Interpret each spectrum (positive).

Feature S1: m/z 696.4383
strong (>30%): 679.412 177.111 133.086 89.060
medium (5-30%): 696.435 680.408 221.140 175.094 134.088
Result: Likely HO-PEG15-OH, OCCOCCOCCOCCOCCOCCOCCOCCOCCOCCOCCOCCOCCOCCOCCO (C30H62O16, [M+NH4]+). RT 4.1 min.
Chance of each structure for C30H62O16 [M+NH4]+: 75% HO-PEG15-OH, OCCOCCOCCOCCOCCOCCOCCOCCOCCOCCOCCOCCOCCOCCOCCO; 25% not listed
Peaks: 89.060 = C4H9O2+ (piece *CCOCCO); 133.086 = C6H13O3+ (piece *CCOCCOCCO); 177.111 = C8H17O4+ (piece *CCOCCOCCOCCO); 679.412 = C30H63O16+; 680.408 = C29H62NO16+; 696.435 = C30H66NO16+ (precursor)

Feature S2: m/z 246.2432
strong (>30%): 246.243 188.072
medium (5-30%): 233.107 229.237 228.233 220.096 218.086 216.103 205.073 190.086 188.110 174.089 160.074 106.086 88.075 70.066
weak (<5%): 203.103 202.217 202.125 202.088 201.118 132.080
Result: Ion formula C14H32NO2+; adduct and structure open. RT 5.1 min.

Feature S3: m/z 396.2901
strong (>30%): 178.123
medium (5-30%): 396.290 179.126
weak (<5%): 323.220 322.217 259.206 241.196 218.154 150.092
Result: Ion C26H38NO2+, likely [M+H]+ of C26H37NO2; structure open. RT 6.0 min.
Peaks: 178.123 = C11H16NO+; 396.290 = C26H38NO2+ (precursor)

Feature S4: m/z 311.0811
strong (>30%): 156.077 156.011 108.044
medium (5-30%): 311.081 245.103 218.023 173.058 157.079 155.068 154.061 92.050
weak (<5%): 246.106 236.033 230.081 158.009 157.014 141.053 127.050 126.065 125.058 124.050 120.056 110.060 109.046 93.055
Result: Likely Sulfadimethoxine, COc1cc(NS(=O)(=O)c2ccc(N)cc2)nc(OC)n1 (C12H14N4O4S, [M+H]+). RT 4.4 min.
Chance of each structure for C12H14N4O4S [M+H]+: 79% Sulfadimethoxine, COc1cc(NS(=O)(=O)c2ccc(N)cc2)nc(OC)n1; 9% sulphamoprine, COc1cc(OC)nc(NS(=O)(=O)c2ccc(N)cc2)n1; 5% Sulfadoxine, COc1ncnc(NS(=O)(=O)c2ccc(N)cc2)c1OC; 7% not listed
Peaks: 92.050 = C6H6N+ (piece *c1ccc(N)cc1); 108.044 = C6H6NO+; 154.061 = C6H8N3O2+ (piece *Nc1cc(OC)nc(OC)n1); 156.011 = C6H6NO2S+ (piece *S(=O)(=O)c1ccc(N)cc1); 156.077 = C6H10N3O2+ (piece *Nc1cc(OC)nc(OC)n1); 218.023 = C6H8N3O4S+ (piece *S(=O)(=O)Nc1cc(OC)nc(OC)n1); 245.103 = C12H13N4O2+; 311.081 = C12H15N4O4S+ (precursor)

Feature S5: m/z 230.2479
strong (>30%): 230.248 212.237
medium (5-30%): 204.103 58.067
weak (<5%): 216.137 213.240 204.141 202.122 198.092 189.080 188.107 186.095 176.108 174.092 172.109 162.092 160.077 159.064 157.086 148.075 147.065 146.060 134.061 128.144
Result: Ion C14H32NO+, likely [M+H]+ of C14H31NO; structure open. RT 6.1 min.
Peaks: 212.237 = C14H30N+; 230.248 = C14H32NO+ (precursor)

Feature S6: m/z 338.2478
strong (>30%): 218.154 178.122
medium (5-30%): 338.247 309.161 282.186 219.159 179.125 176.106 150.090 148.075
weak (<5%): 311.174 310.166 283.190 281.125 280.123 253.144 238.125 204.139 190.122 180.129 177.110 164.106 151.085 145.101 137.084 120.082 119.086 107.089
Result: Mass differences fit C4H8 to 282.186. Formula candidates: C23H32NO+ (28% of fragment height). RT 6.3 min.

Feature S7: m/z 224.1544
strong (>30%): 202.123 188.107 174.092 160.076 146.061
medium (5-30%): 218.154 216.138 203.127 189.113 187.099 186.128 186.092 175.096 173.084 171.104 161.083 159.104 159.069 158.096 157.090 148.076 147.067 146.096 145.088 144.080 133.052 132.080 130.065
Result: Not annotated. RT 7.9 min.

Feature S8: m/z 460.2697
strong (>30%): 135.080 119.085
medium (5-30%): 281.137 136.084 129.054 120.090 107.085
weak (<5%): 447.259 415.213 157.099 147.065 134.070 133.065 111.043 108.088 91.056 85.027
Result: Fragments with one fitting formula: 135.080 C9H11O+, 119.085 C9H11+, 107.085 C8H11+. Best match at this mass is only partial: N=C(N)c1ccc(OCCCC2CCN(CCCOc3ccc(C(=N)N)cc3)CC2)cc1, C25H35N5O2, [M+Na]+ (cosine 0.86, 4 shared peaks). RT 6.3 min.

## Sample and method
Source given for the study: food metagenome
Instrument: maXis
Method: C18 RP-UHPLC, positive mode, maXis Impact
Extract: ethanol
Dataset: GFOP - Food - Plate8 normalLQ
Tags: Global FoodOmics, GFOP, food, beverage, liquid, metabolome
